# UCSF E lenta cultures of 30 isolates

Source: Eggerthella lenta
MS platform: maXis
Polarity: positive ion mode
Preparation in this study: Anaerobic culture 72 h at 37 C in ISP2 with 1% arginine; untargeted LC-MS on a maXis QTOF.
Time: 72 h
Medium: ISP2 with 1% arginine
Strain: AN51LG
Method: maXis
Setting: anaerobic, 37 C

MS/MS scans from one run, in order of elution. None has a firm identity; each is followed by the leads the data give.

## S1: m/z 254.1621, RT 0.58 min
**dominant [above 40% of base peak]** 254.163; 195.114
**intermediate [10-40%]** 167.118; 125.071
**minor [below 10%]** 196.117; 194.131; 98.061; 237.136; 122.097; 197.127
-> [M+H]+ of C11H19N5O2; a weak lead is Verpacamide A, NC(N)=NCCCC1NC(=O)C2CCCN2C1=O or something close to it. Likely class: Carboxylic acids and derivatives.
Candidates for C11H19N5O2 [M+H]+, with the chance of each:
  Verpacamide A, NC(N)=NCCCC1NC(=O)C2CCCN2C1=O (58%)
  not listed (42%)
Annotated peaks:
  m/z 98.061 C5H8NO+
  m/z 125.071 C6H9N2O+
  m/z 167.118 C9H15N2O+ loss of C2H5N3O
  m/z 194.131 C10H16N3O+ loss of CH4N2O
  m/z 195.114 C10H15N2O2+ loss of CH5N3
  m/z 237.136 C11H17N4O2+ loss of NH3
  m/z 254.163 precursor

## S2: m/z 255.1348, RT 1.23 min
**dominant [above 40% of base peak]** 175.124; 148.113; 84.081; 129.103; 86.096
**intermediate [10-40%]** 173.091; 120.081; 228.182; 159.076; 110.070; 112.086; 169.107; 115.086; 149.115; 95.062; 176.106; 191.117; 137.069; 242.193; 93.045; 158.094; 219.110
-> Ion formula probably C12H19N2O4+.
Candidates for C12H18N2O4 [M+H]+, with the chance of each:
  pyrraline, NC(CCCCn1c(C=O)ccc1CO)C(=O)O (21%)
  not listed (79%)
Annotated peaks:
  m/z 84.081 C5H10N+
  m/z 86.096 C5H12N+
  m/z 93.045 C5H5N2+
  m/z 95.062 C5H7N2+
  m/z 115.086 C5H11N2O+
  m/z 120.081 C8H10N+
  m/z 129.103 C6H13N2O+
  m/z 148.113 C10H14N+
  m/z 175.124 C11H15N2+ loss of CH4O4

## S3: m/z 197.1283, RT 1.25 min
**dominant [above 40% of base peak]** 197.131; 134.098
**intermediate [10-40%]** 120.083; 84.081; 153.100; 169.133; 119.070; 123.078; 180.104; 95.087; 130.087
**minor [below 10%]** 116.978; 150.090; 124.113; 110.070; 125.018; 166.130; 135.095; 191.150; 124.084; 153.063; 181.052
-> Losses from the precursor: CO to 169.133. By mass alone: 130.087 C6H12NO2+, 124.113 C8H14N+, 95.087 C7H11+, 84.081 C5H10N+. No confident formula. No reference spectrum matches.

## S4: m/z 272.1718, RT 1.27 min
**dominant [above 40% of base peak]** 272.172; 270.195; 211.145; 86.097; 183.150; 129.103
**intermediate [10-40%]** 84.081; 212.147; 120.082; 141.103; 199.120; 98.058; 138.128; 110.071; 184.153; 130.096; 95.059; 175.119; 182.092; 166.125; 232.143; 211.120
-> Ion C11H22N5O3+, likely [M+H]+ of C11H21N5O3; structure open. A better scan would help confirm this.
Annotated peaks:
  m/z 84.081 C5H10N+
  m/z 86.097 C5H12N+
  m/z 110.071 C5H8N3+
  m/z 120.082 C8H10N+
  m/z 129.103 C6H13N2O+
  m/z 138.128 C9H16N+
  m/z 141.103 C7H13N2O+
  m/z 175.119 C6H15N4O2+ loss of C5H7NO
  m/z 182.092 C8H12N3O2+ loss of C3H10N2O
  m/z 183.150 C10H19N2O+ loss of CH3N3O2
  m/z 199.120 C8H15N4O2+ loss of C3H7NO
  m/z 211.120 C9H15N4O2+ loss of C2H7NO
  m/z 272.172 precursor

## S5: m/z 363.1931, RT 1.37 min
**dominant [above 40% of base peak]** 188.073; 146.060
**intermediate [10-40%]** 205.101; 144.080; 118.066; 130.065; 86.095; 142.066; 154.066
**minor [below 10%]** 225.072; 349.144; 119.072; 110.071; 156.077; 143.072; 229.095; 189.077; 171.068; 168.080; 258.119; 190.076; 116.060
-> Ion C19H27N2O5+, likely [M+H]+ of C19H26N2O5; structure open.
Annotated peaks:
  m/z 118.066 C8H8N+
  m/z 130.065 C9H8N+
  m/z 142.066 C10H8N+
  m/z 143.072 C7H11O3+
  m/z 144.080 C10H10N+
  m/z 146.060 C9H8NO+
  m/z 154.066 C11H8N+
  m/z 205.101 C16H13+

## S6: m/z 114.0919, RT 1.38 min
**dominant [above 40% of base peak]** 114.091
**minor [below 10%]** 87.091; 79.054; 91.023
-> Ion formula probably C6H12NO+.

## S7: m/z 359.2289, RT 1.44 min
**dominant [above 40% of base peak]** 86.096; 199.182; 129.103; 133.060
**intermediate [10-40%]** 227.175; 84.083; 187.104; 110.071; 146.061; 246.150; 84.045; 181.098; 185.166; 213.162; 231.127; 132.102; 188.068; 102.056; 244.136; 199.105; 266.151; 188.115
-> Ion C16H31N4O5+, likely [M+H]+ of C16H30N4O5; structure open. Likely class: Polypeptides. A better scan would help confirm this.
Candidates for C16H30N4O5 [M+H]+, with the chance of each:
  Ile-Leu-Asn, CCC(C)C(N)C(=O)NC(CC(C)C)C(=O)NC(CC(N)=O)C(=O)O (5%)
  Leu-Ile-Asn, CCC(C)C(NC(=O)C(N)CC(C)C)C(=O)NC(CC(N)=O)C(=O)O (4%)
  Leu-Leu-Asn, CC(C)CC(N)C(=O)NC(CC(C)C)C(=O)NC(CC(N)=O)C(=O)O (4%)
  Ile-Ile-Asn, CCC(C)C(N)C(=O)NC(C(=O)NC(CC(N)=O)C(=O)O)C(C)CC (3%)
  not listed (84%)
Annotated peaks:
  m/z 84.045 C4H6NO+
  m/z 86.096 C5H12N+
  m/z 102.056 C4H8NO2+
  m/z 110.071 C5H8N3+
  m/z 129.103 C6H13N2O+
  m/z 132.102 C6H14NO2+
  m/z 146.061 C9H8NO+
  m/z 181.098 C9H13N2O2+
  m/z 185.166 C10H21N2O+
  m/z 188.068 C6H10N3O4+
  m/z 199.105 C4H15N4O5+
  m/z 199.182 C11H23N2O+
  m/z 213.162 C11H21N2O2+
  m/z 231.127 C14H17NO2+•
  m/z 246.150 C15H20NO2+
  m/z 266.151 C13H20N3O3+ loss of C3H11NO2

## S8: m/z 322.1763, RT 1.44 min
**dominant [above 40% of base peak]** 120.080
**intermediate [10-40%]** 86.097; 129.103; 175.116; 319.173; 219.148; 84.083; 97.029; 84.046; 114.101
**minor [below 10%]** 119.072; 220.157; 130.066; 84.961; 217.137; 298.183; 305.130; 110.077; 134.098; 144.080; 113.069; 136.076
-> Ion C16H24N3O4+, likely [M+H]+ of C16H23N3O4; structure open. Likely class: Carboxylic acids and derivatives.
Annotated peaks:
  m/z 86.097 C5H12N+
  m/z 97.029 C5H5O2+
  m/z 119.072 C5H11O3+
  m/z 120.080 C8H10N+
  m/z 129.103 C6H13N2O+
  m/z 130.066 C9H8N+
  m/z 136.076 C8H10NO+

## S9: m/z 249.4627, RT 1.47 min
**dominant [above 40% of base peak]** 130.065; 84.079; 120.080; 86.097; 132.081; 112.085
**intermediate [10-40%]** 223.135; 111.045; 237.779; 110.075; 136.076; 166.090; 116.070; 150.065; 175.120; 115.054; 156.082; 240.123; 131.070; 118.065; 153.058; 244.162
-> No confident formula. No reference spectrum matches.

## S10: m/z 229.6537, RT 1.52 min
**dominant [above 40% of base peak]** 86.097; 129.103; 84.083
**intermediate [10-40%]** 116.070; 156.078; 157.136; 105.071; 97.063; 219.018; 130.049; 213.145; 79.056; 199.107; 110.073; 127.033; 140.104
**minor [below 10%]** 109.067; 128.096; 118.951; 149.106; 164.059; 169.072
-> No confident formula. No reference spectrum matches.

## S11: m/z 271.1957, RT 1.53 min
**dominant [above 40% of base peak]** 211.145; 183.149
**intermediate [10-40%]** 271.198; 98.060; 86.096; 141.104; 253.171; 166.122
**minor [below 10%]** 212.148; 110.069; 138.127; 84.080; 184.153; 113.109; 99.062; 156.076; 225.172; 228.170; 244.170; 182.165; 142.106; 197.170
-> Ion formula probably C12H24N5O2+. The selected precursor is its M+1 isotope peak.

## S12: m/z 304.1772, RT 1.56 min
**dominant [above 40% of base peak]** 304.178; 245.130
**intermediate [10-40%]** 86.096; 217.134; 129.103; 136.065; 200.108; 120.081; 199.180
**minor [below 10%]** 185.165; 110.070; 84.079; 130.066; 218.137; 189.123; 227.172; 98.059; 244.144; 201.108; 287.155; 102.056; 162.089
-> [M+H]+ of C15H21N5O2; a weak lead is N=C(N)NCCCC1NC(=O)C(Cc2ccccc2)NC1=O or something close to it.
Candidates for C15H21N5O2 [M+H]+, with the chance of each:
  N=C(N)NCCCC1NC(=O)C(Cc2ccccc2)NC1=O (68%)
  not listed (32%)
Annotated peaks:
  m/z 86.096 C5H12N+
  m/z 102.056 C4H8NO2+
  m/z 120.081 C8H10N+
  m/z 129.103 C6H13N2O+
  m/z 130.066 C9H8N+
  m/z 200.108 C13H14NO+
  m/z 217.134 C13H17N2O+ loss of C2H5N3O
  m/z 244.144 C14H18N3O+ loss of CH4N2O
  m/z 245.130 C14H17N2O2+ loss of CH5N3
  m/z 304.178 precursor

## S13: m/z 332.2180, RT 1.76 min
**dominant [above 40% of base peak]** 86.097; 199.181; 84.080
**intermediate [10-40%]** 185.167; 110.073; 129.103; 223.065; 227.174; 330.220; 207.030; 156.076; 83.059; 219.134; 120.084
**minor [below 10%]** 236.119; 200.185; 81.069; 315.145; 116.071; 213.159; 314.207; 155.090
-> Ion formula probably C15H30N3O5+.
Candidates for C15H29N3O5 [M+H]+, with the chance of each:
  Ile-Ile-Ser, CCC(C)C(N)C(=O)NC(C(=O)NC(CO)C(=O)O)C(C)CC (15%)
  Ile-Leu-Ser, CCC(C)C(N)C(=O)NC(CC(C)C)C(=O)NC(CO)C(=O)O (11%)
  Leu-Ile-Ser, CCC(C)C(NC(=O)C(N)CC(C)C)C(=O)NC(CO)C(=O)O (6%)
  Marimastat, CNC(=O)C(NC(=O)C(CC(C)C)C(O)C(=O)NO)C(C)(C)C (5%)
  Leu-Leu-Ser, CC(C)CC(N)C(=O)NC(CC(C)C)C(=O)NC(CO)C(=O)O (5%)
  not listed (58%)
Annotated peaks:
  m/z 86.097 C5H12N+
  m/z 116.071 C5H10NO2+
  m/z 129.103 C6H13N2O+
  m/z 199.181 C11H23N2O+
  m/z 219.134 C9H19N2O4+
  m/z 314.207 C15H28N3O4+ loss of H2O

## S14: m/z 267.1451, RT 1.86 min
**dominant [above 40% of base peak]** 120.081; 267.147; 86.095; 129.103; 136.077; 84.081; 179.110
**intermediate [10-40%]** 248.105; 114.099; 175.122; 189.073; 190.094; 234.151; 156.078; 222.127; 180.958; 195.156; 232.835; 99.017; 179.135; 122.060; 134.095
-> By mass alone: 136.077 C8H10NO+, 120.081 C8H10N+, 84.081 C5H10N+. No confident formula. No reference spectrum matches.

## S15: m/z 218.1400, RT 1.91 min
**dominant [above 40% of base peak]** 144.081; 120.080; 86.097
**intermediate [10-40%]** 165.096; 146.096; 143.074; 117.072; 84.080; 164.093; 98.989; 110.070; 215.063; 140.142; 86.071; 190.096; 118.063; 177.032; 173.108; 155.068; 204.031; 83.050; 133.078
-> Ion formula probably C10H20NO4+. A better scan would help confirm this.
